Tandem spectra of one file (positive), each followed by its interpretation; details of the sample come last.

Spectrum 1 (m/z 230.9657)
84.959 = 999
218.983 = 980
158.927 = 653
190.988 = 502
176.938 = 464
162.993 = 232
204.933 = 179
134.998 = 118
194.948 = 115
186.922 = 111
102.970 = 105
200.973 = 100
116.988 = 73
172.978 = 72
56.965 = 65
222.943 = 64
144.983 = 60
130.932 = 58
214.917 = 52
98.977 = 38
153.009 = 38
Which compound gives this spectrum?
Reads as inorganic or metal-containing ion. Estimated probability 0.65. Eluted at 48 s.

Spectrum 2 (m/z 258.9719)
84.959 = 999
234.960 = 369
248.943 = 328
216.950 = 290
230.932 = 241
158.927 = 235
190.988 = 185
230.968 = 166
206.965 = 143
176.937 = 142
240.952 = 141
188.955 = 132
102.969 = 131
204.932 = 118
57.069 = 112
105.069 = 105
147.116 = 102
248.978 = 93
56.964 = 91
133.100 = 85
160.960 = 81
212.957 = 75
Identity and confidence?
Reads as inorganic or metal-containing ion. Estimated probability 0.65. Eluted at 51 s.

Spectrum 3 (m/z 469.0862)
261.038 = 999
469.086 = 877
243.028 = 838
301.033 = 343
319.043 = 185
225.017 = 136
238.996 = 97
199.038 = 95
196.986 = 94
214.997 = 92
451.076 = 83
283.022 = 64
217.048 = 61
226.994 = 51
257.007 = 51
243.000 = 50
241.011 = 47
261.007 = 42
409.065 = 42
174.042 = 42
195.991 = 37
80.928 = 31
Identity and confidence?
Candidate ion formulas, none certain: C14H23N4O10P2+, score 0.09. Eluted at 112 s.

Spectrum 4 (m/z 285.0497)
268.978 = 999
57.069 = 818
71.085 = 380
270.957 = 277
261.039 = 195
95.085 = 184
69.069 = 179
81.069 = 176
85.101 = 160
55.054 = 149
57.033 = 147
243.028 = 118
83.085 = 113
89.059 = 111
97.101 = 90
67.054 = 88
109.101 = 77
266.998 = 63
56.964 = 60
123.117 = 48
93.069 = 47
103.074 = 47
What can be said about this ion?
Ion formula probably C12H11F2N2O2S+. This spectrum alone may not be enough to confirm it. Eluted at 114 s.

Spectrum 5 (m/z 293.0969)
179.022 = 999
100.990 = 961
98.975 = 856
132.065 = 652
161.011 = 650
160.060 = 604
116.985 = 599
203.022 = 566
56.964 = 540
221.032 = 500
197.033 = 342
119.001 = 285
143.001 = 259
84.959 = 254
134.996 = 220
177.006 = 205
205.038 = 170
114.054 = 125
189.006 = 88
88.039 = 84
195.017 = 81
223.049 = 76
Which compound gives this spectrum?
Ion formula probably C10H17N2O8+. Eluted at 181 s.

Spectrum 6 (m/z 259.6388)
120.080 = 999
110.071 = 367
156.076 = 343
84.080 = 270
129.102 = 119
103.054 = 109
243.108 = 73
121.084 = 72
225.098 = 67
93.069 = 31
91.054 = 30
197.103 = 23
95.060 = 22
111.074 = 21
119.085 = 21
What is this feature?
Unassigned. Eluted at 190 s.

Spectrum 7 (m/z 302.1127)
170.059 = 999 C11H8NO+ (loss of C4H8N2O3)
130.064 = 229 C9H8N+ (loss of C6H8N2O4)
144.080 = 113 C10H10N+ (loss of C5H6N2O4)
187.086 = 108 C11H11N2O+ (loss of C4H5NO3)
85.028 = 69 C4H5O2+
160.075 = 64 C10H10NO+ (loss of C5H6N2O3)
87.055 = 58 C3H7N2O+
142.065 = 47 C10H8N+ (loss of C5H8N2O4)
159.091 = 40 C10H11N2+ (loss of C5H5NO4)
285.086 = 37
286.029 = 33
115.054 = 29
243.076 = 27
Identity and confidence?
Ion formula probably C15H16N3O4+. Estimated probability 0.77. Eluted at 313 s.

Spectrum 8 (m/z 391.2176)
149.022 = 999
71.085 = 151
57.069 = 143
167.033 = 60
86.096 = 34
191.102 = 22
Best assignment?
Small ions: 71.085 C5H11+, 57.069 C4H9+. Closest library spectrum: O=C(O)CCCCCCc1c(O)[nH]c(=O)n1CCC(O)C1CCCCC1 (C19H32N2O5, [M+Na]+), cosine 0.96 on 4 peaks; too weak to name it. Eluted at 317 s.

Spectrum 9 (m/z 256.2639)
256.263 = 999 C16H34NO+ precursor
88.075 = 227 C4H10NO+ (loss of C12H24)
57.069 = 209 C4H9+ (loss of C12H25NO)
102.091 = 146 C5H12NO+ (loss of C11H22)
74.059 = 82 C3H8NO+ (loss of C13H26)
84.959 = 81
71.085 = 72 C5H11+ (loss of C11H23NO)
69.069 = 59 C5H9+ (loss of C11H25NO)
56.964 = 52
229.001 = 50
116.106 = 39 C6H14NO+ (loss of C10H20)
55.054 = 39 C4H7+
70.065 = 37 C4H8N+ (loss of C12H26O)
110.071 = 36
196.920 = 32
250.019 = 24
136.977 = 23
143.867 = 23
67.054 = 23 C5H7+ (loss of C11H27NO)
122.118 = 22
What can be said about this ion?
[M+H]+ of C16H33NO; probably Palmitamide, CCCCCCCCCCCCCCCC(N)=O or a near isomer. Estimated probability 0.76. Eluted at 342 s.
Candidates for C16H33NO [M+H]+, with the chance of each: Palmitamide, CCCCCCCCCCCCCCCC(N)=O 44%; other 56%

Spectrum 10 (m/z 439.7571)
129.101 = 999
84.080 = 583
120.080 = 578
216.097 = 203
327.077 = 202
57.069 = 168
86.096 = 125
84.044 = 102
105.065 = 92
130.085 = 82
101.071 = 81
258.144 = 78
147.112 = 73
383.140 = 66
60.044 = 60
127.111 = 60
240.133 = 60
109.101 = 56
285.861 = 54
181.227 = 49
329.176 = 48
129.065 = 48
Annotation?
Small ions: 130.085 C6H12NO2+, 129.101 C6H13N2O+, 127.111 C8H15O+, 120.080 C8H10N+, 105.065 C3H9N2O2+, 86.096 C5H12N+, 84.080 C5H10N+, 84.044 C4H6NO+, 60.044 C2H6NO+, 57.069 C4H9+. Eluted at 364 s.

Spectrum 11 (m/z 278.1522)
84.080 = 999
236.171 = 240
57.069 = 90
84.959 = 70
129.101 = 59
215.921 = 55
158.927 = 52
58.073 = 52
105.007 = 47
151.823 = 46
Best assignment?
Small ions: 129.101 C6H13N2O+, 84.080 C5H10N+, 57.069 C4H9+. Candidate ion formulas, none certain: C11H24N3O3S+, score 0.18. Eluted at 379 s.

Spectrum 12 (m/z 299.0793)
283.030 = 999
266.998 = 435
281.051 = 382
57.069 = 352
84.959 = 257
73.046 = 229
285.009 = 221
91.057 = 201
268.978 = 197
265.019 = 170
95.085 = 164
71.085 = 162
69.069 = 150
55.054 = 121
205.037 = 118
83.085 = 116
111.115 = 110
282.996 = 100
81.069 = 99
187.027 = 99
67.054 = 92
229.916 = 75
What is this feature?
Small ions: 95.085 C7H11+, 83.085 C6H11+, 81.069 C6H9+, 71.085 C5H11+, 69.069 C5H9+, 67.054 C5H7+, 57.069 C4H9+, 55.054 C4H7+. Eluted at 394 s.

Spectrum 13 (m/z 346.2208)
146.117 = 999 C7H16NO2+
346.221 = 429 C17H32NO6+ precursor
123.116 = 363 C9H15+
130.064 = 151 C9H8N+
106.085 = 102 C4H12NO2+
215.080 = 99
81.069 = 95 C6H9+
169.076 = 79
84.080 = 78 C5H10N+
102.090 = 75 C5H12NO+
146.060 = 73 C9H8NO+
172.132 = 55 C9H18NO2+ (loss of C8H14O4)
286.185 = 43
145.049 = 40 C6H9O4+
113.838 = 34
What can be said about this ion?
Ion C17H32NO6+, likely [M+H]+ of C17H31NO6; structure open. Estimated probability 0.81. Eluted at 395 s.
Candidates for C17H31NO6 [M+H]+, with the chance of each: CC(C)(O)CON1C(C)(C)CC(OC(=O)CCC(=O)O)CC1(C)C 30%; CC1(C)CC(OC(=O)CCC(=O)O)CC(C)(C)N1CCOCCO (in silico) 3%; other 67%

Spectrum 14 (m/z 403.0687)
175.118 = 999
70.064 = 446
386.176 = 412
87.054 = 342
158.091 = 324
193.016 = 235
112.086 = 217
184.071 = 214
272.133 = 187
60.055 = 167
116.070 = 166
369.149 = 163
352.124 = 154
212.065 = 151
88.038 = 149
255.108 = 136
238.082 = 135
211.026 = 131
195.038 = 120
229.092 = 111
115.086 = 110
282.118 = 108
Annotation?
Small ions: 158.091 C6H12N3O2+, 116.070 C5H10NO2+, 115.086 C5H11N2O+, 112.086 C5H10N3+, 88.038 C3H6NO2+, 87.054 C3H7N2O+, 70.064 C4H8N+. Eluted at 413 s.

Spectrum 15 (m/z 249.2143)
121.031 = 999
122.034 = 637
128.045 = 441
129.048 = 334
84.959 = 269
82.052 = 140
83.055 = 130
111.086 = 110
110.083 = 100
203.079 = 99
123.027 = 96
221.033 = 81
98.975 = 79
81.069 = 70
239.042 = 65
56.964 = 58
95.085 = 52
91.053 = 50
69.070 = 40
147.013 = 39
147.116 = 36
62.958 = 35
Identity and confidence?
No annotation. Eluted at 435 s.

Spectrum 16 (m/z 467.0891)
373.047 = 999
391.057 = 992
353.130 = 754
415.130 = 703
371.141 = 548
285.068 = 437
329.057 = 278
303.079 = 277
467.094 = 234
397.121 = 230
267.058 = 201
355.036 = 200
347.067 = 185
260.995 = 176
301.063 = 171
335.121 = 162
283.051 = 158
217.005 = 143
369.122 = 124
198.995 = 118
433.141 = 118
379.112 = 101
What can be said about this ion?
Not annotated. Eluted at 445 s.

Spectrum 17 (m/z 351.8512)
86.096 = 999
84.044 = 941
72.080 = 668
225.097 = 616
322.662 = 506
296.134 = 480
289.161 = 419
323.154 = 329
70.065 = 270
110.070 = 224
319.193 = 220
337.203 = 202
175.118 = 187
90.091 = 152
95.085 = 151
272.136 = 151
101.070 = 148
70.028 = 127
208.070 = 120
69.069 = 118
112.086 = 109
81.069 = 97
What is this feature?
Small ions: 112.086 C5H10N3+, 110.070 C5H8N3+, 101.070 C4H9N2O+, 95.085 C7H11+, 90.091 C4H12NO+, 86.096 C5H12N+, 84.044 C4H6NO+, 81.069 C6H9+, 72.080 C4H10N+, 70.065 C4H8N+, 70.028 C3H4NO+, 69.069 C5H9+. Eluted at 447 s.

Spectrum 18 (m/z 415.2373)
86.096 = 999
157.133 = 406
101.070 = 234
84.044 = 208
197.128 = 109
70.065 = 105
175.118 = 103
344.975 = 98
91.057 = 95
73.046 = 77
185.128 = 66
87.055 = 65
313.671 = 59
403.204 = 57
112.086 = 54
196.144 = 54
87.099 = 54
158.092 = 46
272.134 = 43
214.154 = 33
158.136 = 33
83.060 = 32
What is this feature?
Small ions: 157.133 C8H17N2O+, 112.086 C5H10N3+, 101.070 C4H9N2O+, 87.055 C3H7N2O+, 86.096 C5H12N+, 84.044 C4H6NO+, 70.065 C4H8N+. Candidate ion formulas, none certain: C27H31N2O2+, score 0.11. Eluted at 450 s.

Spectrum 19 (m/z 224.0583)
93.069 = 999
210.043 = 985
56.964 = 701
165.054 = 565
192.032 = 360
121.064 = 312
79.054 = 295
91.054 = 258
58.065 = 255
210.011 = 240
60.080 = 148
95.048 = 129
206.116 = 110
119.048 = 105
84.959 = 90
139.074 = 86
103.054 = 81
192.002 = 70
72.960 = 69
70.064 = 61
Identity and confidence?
Losses from the precursor: CH4O to 192.032. Small ions: 121.064 C8H9O+, 103.054 C8H7+, 95.048 C6H7O+, 93.069 C7H9+, 91.054 C7H7+, 79.054 C6H7+, 70.064 C4H8N+, 60.080 C3H10N+, 58.065 C3H8N+. Eluted at 468 s.

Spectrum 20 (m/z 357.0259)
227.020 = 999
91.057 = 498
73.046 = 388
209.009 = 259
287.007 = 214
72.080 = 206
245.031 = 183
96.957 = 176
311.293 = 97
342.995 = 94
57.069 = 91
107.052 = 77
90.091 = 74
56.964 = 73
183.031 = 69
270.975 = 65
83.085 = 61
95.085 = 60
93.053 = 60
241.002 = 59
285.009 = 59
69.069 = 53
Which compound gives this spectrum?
Small ions: 95.085 C7H11+, 90.091 C4H12NO+, 83.085 C6H11+, 72.080 C4H10N+, 69.069 C5H9+, 57.069 C4H9+. Eluted at 476 s.

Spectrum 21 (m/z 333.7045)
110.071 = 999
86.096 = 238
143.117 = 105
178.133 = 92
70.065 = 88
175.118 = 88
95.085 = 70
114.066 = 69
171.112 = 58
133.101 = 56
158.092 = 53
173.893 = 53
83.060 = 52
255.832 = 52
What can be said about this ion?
Small ions: 114.066 C4H8N3O+, 110.071 C5H8N3+, 95.085 C7H11+, 86.096 C5H12N+, 83.060 C4H7N2+, 70.065 C4H8N+. Eluted at 494 s.

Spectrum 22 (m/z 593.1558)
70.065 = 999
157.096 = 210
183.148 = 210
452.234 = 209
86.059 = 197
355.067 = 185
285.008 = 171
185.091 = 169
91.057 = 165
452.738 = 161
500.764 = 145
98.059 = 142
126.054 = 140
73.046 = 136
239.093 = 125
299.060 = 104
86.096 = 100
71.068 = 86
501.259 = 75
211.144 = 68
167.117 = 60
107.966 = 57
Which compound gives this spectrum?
Small ions: 167.117 C9H15N2O+, 157.096 C7H13N2O2+, 126.054 C6H8NO2+, 98.059 C5H8NO+, 86.096 C5H12N+, 86.059 C4H8NO+, 70.065 C4H8N+. Eluted at 495 s.

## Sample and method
Organism or sample type: Homo sapiens
Acquired on: Orbitrap Fusion Lumos
Group: suite 3 material C
Extract: cold ethanol protein precipitation
Method: C18 HSS T3, positive mode
Material: plasma (NIST RM 8231 suite)
Project: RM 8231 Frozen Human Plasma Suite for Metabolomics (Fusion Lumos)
